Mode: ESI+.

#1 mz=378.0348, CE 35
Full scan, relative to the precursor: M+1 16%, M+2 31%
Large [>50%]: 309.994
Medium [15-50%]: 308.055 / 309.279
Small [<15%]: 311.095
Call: Reads as inorganic or metal-containing ion. A better scan would help confirm this. tR 34.4 min.

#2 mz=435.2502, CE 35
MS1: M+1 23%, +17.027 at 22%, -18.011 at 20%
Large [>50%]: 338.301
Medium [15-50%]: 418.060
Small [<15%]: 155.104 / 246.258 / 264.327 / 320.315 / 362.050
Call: Tentative composition C21H40O7P+. A better scan would help confirm this. Some main peaks are unassigned, so the spectrum may be mixed. tR 34.4 min.

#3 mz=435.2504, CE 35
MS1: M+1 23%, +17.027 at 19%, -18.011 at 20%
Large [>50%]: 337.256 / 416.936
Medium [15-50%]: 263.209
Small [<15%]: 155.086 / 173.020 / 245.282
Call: Tentative composition C21H40O7P+. A better scan would help confirm this. tR 34.4 min.

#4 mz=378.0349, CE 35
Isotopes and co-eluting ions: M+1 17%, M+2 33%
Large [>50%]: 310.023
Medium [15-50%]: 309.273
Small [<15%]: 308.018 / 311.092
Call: Reads as inorganic or metal-containing ion. A better scan would help confirm this. tR 34.4 min.

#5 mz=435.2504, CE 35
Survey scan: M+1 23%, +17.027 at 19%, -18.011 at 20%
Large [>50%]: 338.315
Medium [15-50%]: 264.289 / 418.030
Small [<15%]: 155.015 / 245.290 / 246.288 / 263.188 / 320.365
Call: Tentative composition C21H40O7P+. A better scan would help confirm this. Some main peaks are unassigned, so the spectrum may be mixed. tR 34.4 min.

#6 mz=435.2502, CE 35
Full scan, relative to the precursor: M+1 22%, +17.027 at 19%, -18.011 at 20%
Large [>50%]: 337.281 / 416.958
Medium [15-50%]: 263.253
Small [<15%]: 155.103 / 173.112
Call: Tentative composition C21H40O7P+. A better scan would help confirm this. Some main peaks are unassigned, so the spectrum may be mixed. tR 34.5 min.

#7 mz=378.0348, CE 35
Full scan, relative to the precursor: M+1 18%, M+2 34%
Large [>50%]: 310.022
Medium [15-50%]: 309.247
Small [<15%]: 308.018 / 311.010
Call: Reads as inorganic or metal-containing ion. A better scan would help confirm this. tR 34.5 min.

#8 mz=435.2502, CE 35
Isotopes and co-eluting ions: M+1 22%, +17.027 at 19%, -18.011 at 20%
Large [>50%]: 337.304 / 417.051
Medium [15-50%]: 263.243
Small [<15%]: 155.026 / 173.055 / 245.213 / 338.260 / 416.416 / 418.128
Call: Tentative composition C21H40O7P+. A better scan would help confirm this. Some main peaks are unassigned, so the spectrum may be mixed. tR 34.5 min.

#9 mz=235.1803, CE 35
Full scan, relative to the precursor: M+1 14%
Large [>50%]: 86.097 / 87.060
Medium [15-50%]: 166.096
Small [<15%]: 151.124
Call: Tentative composition C14H23N2O+. tR 34.5 min.
Annotated peaks: 86.097 C5H12N+ (C9H11NO lost)

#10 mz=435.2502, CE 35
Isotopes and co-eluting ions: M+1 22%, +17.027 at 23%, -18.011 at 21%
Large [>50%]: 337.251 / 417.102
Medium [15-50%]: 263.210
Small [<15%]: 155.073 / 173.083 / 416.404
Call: Tentatively the lipid LPA 18:2 (C21H39O7P, [M+H]+). A better scan would help confirm this. tR 34.5 min.
Annotated peaks: 337.251 C17H38O4P+ (C4H2O3 lost)

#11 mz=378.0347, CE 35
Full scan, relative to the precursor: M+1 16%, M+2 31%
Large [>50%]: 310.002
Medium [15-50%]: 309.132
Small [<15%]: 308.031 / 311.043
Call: Reads as inorganic or metal-containing ion. A better scan would help confirm this. tR 34.5 min.

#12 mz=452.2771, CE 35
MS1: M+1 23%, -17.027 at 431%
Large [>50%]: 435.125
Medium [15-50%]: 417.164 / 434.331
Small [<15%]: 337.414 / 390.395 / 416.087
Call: Tentative composition C21H43NO7P+. Another ion of the same compound would help confirm this. Some main peaks are unassigned, so the spectrum may be mixed. tR 34.5 min.

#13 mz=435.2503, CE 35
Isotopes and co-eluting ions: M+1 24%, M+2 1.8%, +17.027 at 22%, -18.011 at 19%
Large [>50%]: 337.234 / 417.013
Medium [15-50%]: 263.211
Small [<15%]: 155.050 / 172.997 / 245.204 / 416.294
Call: Tentatively the lipid LPA 18:2 (C21H39O7P, [M+H]+). A better scan would help confirm this. tR 34.5 min.
Annotated peaks: 337.234 C20H33O4+ (CH7O3P lost)

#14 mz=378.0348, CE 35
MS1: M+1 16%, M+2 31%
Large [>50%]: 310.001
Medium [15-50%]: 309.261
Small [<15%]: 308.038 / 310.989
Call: Reads as inorganic or metal-containing ion. A better scan would help confirm this. tR 34.5 min.

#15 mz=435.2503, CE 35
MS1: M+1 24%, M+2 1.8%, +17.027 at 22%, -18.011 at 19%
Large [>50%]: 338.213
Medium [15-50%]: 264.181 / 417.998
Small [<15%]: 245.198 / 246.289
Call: Tentative composition C21H40O7P+. A better scan would help confirm this. Some main peaks are unassigned, so the spectrum may be mixed. tR 34.5 min.

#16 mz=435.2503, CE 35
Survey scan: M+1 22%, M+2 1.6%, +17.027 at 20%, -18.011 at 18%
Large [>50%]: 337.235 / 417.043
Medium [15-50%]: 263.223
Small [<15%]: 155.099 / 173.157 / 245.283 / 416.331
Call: Likely the lipid LPA 18:2 (C21H39O7P, [M+H]+). A better scan would help confirm this. tR 34.5 min.
Annotated peaks: 337.235 C20H33O4+ (CH7O3P lost); 263.223 C14H31O4+ (C7H9O3P lost)

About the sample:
Listed for the study as a whole: Jatropha curcas, blank sample
Instrument: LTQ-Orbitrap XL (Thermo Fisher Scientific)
Run details: organism: Jatropha curcas; isolate: KDRI2022_SE15_JC0002; tissue: fruit; dev stage: stage 2
Title: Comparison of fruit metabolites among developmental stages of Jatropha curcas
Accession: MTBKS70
